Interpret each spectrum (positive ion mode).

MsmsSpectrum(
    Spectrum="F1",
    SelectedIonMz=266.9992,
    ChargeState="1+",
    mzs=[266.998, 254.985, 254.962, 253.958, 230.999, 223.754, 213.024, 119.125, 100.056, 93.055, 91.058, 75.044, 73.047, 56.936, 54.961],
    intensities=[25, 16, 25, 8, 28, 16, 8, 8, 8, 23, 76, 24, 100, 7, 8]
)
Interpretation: Likely metal adduct ion. Observed at 0.3 min.

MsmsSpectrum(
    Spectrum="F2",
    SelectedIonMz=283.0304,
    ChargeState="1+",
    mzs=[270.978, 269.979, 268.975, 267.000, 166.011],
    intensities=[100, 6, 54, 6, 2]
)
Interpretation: Likely inorganic or metal-containing ion. Observed at 0.3 min.

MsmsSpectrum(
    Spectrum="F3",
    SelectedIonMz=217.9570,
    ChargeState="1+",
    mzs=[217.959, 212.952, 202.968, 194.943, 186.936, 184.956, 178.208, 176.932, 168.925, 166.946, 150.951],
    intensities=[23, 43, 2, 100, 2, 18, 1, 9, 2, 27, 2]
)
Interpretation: Likely inorganic or metal-containing ion. Observed at 0.3 min.

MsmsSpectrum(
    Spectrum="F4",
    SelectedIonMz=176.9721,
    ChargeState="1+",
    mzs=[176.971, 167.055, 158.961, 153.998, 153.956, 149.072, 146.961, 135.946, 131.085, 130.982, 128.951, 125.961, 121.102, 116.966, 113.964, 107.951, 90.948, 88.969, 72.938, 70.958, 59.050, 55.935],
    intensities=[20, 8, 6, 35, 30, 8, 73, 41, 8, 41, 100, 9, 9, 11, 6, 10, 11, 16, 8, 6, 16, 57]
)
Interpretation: Likely inorganic or metal-containing ion. Observed at 0.3 min.

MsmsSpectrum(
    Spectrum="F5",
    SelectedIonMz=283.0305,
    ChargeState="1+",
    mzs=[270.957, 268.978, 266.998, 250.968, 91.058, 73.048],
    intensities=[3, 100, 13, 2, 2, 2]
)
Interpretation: Likely inorganic or metal-containing ion. Observed at 0.2 min.

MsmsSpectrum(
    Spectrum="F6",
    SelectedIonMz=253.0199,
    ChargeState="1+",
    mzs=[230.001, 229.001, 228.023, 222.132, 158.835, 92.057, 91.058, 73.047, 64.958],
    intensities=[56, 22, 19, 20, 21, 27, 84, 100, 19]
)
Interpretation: Reads as iron adduct ion (FeC7H17O4S+). This scan alone may not settle the call. Observed at 0.2 min.

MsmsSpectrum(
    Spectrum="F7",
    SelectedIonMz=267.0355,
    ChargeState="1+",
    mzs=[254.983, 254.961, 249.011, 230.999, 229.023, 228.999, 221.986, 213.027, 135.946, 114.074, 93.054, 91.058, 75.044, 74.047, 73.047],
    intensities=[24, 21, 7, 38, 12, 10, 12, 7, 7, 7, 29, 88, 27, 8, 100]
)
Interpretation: Likely metal adduct ion. Observed at 0.2 min.

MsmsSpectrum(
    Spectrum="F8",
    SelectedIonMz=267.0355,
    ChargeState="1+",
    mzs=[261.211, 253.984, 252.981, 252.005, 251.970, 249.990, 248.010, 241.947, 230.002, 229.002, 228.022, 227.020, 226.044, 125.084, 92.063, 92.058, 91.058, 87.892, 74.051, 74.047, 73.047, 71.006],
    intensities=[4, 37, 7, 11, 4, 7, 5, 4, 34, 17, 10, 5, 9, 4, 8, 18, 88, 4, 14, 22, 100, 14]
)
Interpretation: Likely metal adduct ion. This scan alone may not settle the call. Observed at 0.3 min.

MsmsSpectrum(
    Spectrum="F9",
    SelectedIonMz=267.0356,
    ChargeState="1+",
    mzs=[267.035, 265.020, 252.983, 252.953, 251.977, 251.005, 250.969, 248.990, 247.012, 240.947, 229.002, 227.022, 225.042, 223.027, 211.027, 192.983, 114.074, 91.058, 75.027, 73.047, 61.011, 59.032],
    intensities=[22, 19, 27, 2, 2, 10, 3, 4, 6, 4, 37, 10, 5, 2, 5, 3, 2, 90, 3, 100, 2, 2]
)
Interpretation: Likely metal adduct ion. This scan alone may not settle the call. Observed at 0.2 min.

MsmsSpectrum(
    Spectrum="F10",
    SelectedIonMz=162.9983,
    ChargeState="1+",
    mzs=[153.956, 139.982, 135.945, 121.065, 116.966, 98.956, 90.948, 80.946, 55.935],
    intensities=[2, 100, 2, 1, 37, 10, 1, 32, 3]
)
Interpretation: Likely inorganic or metal-containing ion. Observed at 0.3 min.

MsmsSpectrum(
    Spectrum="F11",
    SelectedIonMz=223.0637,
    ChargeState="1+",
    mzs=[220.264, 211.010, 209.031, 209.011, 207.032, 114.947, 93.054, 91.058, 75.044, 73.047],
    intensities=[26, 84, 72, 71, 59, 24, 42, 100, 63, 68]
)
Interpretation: Likely siloxane background ion. This scan alone may not settle the call. Observed at 0.3 min.

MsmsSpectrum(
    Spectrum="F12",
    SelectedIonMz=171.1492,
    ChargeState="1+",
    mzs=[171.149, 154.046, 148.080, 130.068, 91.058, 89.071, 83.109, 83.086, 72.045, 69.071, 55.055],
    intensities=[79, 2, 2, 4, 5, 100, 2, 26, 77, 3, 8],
    ion=["C9H19N2O+ (precursor)", "", "", "", "", "C3H9N2O+ (C6H10 lost)", "", "C6H11+ (C3H8N2O lost)", "C3H6NO+ (C6H13N lost)", "", "C4H7+"]
)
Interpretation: Ion C9H19N2O+, likely [M+H]+ of C9H18N2O; structure open. Observed at 0.3 min.
Candidates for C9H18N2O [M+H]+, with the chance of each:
3-Cyclohexyl-1,1-dimethylurea, CN(C)C(=O)NC1CCCCC1, p=0.14
none of these, p=0.86

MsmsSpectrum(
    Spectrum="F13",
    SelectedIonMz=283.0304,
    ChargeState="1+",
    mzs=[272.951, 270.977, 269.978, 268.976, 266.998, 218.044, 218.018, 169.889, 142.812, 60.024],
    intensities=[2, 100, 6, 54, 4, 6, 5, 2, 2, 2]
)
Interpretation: Likely inorganic or metal-containing ion. Observed at 0.3 min.

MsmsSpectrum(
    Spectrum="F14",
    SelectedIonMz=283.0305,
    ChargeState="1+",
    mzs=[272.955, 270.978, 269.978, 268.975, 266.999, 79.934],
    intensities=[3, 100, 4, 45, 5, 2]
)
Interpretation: Likely inorganic or metal-containing ion. Observed at 0.2 min.

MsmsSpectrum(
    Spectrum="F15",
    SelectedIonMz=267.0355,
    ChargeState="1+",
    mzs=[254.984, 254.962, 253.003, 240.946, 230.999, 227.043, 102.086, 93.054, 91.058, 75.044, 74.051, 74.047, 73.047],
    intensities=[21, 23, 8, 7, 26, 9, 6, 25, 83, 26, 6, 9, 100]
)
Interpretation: Likely metal adduct ion. Observed at 0.3 min.

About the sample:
Instrument: Q Exactive HF
Preparation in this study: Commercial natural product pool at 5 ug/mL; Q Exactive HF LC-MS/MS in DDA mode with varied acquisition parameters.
Sample: dose: 5 ug/mL; material: commercial natural products pool; method: DDA, monoisotopic selection off
Title: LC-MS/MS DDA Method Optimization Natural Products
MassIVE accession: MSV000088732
